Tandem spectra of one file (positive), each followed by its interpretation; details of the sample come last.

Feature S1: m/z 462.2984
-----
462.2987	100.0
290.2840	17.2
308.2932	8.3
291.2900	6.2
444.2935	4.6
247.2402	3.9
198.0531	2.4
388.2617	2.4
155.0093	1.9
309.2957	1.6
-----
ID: Probably LPE O-18:3, C23H44NO6P, as [M+H]+. Estimated probability 0.86. Eluted at 7.5 min.
Annotated peaks: 155.0093 C3H8O5P+; 247.2402 C18H31+; 290.2840 C20H36N+ loss of C3H9O6P; 308.2932 C20H38NO+ loss of C3H7O5P; 462.2987 precursor

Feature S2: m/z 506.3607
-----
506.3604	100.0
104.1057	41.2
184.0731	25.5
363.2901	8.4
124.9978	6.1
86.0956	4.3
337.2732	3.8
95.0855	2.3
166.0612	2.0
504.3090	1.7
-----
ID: Probably LPC O-18:2, C26H52NO6P, as [M+H]+. This scan alone may not settle the call. Estimated probability 0.88. Eluted at 7.5 min.
Annotated peaks: 86.0956 C5H12N+; 95.0855 C7H11+; 104.1057 C5H14NO+; 166.0612 C5H13NO3P+; 184.0731 C5H15NO4P+; 337.2732 C21H37O3+ loss of C5H16NO3P; 506.3604 precursor

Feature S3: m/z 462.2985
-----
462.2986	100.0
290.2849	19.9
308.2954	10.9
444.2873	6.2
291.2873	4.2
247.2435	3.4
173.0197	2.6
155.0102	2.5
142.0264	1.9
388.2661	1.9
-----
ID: Best ion formula, uncertain: C23H45NO6P+. This scan alone may not settle the call. Eluted at 7.5 min.

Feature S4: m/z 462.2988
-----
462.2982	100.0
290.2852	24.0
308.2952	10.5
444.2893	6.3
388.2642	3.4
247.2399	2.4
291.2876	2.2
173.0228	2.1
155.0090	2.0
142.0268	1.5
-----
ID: Best ion formula, uncertain: C23H45NO6P+. This scan alone may not settle the call. Eluted at 7.5 min.

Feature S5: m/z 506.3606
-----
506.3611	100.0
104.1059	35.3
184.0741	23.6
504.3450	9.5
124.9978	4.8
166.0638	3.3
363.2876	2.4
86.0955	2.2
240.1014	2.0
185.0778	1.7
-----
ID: Probably LPC O-18:2, C26H52NO6P, as [M+H]+. Estimated probability 0.90. Eluted at 7.5 min.
Annotated peaks: 86.0955 C5H12N+; 104.1059 C5H14NO+; 166.0638 C12H8N+; 184.0741 C12H10NO+; 363.2876 C23H39O3+ loss of C3H14NO3P; 506.3611 precursor

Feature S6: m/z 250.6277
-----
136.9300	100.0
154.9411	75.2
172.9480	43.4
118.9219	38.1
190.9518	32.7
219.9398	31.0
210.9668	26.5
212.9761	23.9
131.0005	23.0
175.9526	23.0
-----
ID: Likely inorganic or metal-containing ion. Estimated probability 0.65. Eluted at 7.6 min.

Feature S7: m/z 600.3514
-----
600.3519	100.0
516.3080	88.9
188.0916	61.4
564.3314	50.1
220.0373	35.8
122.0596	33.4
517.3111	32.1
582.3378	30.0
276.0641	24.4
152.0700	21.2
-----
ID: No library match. Formula: undetermined. Neutral losses: H2O to 582.3378. Fragments with one fitting formula: 152.0700 C8H10NO2+, 122.0596 C7H8NO+. Eluted at 7.6 min.

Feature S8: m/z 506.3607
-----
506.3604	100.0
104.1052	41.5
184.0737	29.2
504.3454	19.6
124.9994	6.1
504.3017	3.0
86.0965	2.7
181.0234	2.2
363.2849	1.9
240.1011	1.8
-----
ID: Ion formula C26H53NO6P+; adduct and structure open. This scan alone may not settle the call. Eluted at 7.6 min.

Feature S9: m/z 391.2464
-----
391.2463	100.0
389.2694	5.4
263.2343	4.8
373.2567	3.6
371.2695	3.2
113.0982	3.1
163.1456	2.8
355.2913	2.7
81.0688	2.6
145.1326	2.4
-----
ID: Best ion formula, uncertain: C21H36NaO5+. Another ion of the same compound would help confirm this. Eluted at 7.6 min.

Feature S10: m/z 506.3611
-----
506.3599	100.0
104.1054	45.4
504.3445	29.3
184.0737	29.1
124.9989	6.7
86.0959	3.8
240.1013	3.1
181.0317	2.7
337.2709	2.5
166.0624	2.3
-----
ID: Ion formula C26H53NO6P+; adduct and structure open. This scan alone may not settle the call. Eluted at 7.6 min.

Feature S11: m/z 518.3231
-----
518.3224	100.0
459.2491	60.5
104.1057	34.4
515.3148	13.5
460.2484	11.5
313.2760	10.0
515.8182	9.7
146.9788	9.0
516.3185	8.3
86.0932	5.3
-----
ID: Ion formula C24H50NNaO7P+; adduct and structure open. This scan alone may not settle the call. Eluted at 7.6 min.

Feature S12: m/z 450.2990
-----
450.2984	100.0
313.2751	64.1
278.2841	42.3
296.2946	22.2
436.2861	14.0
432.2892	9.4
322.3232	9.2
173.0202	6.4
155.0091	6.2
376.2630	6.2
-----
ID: Best ion formula, uncertain: C22H45NO6P+. Eluted at 7.6 min.

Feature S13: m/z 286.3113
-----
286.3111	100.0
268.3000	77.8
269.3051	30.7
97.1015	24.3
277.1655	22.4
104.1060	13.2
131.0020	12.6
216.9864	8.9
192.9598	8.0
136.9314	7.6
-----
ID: Tentatively the lipid SPB 18:0;O (C18H39NO, [M+H]+). Estimated probability 0.63. Eluted at 7.6 min.
Annotated peaks: 97.1015 C7H13+ loss of C11H27NO; 104.1060 C5H14NO+ loss of C13H26; 268.3000 C18H38N+ loss of H2O; 286.3111 precursor

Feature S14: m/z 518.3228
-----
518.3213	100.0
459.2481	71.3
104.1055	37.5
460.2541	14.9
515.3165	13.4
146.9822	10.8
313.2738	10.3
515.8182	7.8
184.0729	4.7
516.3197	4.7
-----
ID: Tentatively the lipid LPC 16:0 (C24H50NO7P, [M+Na]+). This scan alone may not settle the call. Estimated probability 0.60. Eluted at 7.6 min.
Annotated peaks: 146.9822 C2H5NaO4P+; 313.2738 C19H37O3+; 459.2481 C21H41NaO7P+ loss of C3H9N; 518.3213 precursor

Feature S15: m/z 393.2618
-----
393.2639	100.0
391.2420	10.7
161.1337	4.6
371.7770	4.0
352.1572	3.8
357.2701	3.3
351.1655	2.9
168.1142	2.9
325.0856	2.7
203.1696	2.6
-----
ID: Best ion formula, uncertain: C23H37O5+. This scan alone may not settle the call. Eluted at 7.6 min.

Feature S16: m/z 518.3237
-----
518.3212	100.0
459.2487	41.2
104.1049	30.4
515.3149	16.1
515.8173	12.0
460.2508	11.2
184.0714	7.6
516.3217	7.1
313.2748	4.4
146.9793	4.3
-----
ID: Ion formula C24H50NNaO7P+; adduct and structure open. This scan alone may not settle the call. Eluted at 7.7 min.

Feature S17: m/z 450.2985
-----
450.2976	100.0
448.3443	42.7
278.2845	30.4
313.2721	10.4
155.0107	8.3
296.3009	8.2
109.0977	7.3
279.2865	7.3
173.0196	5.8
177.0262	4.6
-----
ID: Best ion formula, uncertain: C22H45NO6P+. This scan alone may not settle the call. Eluted at 7.7 min.

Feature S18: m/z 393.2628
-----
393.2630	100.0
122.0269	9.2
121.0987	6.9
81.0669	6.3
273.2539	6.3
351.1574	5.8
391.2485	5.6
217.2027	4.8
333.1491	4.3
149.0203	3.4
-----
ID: Best ion formula, uncertain: C23H37O5+. This scan alone may not settle the call. Eluted at 7.7 min.

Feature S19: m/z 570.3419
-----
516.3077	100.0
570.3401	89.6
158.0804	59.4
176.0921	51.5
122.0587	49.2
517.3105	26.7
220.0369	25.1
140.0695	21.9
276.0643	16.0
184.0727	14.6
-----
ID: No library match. Formula: undetermined. Neutral losses: 3 H2O to 516.3077. Eluted at 7.7 min.

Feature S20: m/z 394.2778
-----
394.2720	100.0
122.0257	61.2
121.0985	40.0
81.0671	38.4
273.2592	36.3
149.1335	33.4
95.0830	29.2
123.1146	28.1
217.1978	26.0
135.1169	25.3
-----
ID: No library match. Formula: undetermined. Fragments with one fitting formula: 135.1169 C10H15+. Eluted at 7.7 min.

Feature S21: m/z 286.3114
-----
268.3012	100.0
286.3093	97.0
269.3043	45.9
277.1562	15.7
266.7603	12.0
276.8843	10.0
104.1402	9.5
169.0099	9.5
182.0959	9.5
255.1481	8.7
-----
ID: Ion formula C18H40NO+; adduct and structure open. Eluted at 7.7 min.

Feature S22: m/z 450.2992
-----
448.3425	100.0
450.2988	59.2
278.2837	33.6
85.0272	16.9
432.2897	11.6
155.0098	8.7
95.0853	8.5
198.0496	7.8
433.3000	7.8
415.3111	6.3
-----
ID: Best ion formula, uncertain: C22H45NO6P+. This scan alone may not settle the call. Eluted at 7.7 min.

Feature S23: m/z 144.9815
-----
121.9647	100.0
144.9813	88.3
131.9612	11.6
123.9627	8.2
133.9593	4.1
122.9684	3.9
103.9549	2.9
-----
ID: Likely inorganic or metal-containing ion. Estimated probability 0.80. Eluted at 7.7 min.

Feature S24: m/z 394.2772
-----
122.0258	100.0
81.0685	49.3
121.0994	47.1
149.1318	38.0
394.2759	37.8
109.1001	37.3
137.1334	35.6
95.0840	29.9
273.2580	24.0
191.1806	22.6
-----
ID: Ion formula C23H40NO2S+; adduct and structure open. This scan alone may not settle the call. Eluted at 7.7 min.

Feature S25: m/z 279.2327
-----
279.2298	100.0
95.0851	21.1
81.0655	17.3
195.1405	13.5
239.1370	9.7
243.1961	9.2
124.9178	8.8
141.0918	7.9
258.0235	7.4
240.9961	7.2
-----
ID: Best ion formula, uncertain: C18H31O2+. Eluted at 7.7 min.

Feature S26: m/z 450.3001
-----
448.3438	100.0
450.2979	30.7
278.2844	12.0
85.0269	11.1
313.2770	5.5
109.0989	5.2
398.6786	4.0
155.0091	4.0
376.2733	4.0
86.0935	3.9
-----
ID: Best ion formula, uncertain: C22H45NO6P+. This scan alone may not settle the call. Much of the strong signal is not assigned to this ion. Eluted at 7.7 min.

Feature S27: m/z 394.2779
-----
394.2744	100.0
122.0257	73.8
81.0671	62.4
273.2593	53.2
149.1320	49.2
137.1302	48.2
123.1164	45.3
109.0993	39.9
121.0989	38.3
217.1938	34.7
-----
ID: Ion formula C23H40NO2S+; adduct and structure open. This scan alone may not settle the call. Eluted at 7.7 min.

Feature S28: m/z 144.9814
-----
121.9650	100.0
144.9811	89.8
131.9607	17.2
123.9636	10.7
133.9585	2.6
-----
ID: Likely inorganic or metal-containing ion. Estimated probability 0.80. Eluted at 7.7 min.

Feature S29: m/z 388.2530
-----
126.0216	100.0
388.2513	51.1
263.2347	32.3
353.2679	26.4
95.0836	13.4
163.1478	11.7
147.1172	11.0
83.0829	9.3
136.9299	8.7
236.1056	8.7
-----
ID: Ion C20H38NO4S+, likely [M+H]+ of C20H37NO4S; structure open. Likely class: Fatty Acyls. Estimated probability 0.88. Eluted at 7.7 min.
Annotated peaks: 126.0216 C2H8NO3S+; 147.1172 C11H15+; 163.1478 C12H19+; 388.2513 precursor

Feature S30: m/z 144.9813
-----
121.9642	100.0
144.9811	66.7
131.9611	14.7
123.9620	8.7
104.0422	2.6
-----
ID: Likely inorganic or metal-containing ion. Estimated probability 0.80. Eluted at 7.7 min.

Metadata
Species: Mus musculus
Mass spectrometer: maXis
Study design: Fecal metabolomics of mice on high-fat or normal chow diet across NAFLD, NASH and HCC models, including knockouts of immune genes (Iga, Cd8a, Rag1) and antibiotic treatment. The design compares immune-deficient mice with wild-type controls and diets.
Antibiotics: none
Material: feces
Method: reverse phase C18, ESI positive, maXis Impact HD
Genotype: Iga knockout
Health: NASH, obesity, no IgA
Time: 6 months
Extract: ethanol-water (9:1)
Treatment: high-fat diet
Strain: C57Bl/6
Project: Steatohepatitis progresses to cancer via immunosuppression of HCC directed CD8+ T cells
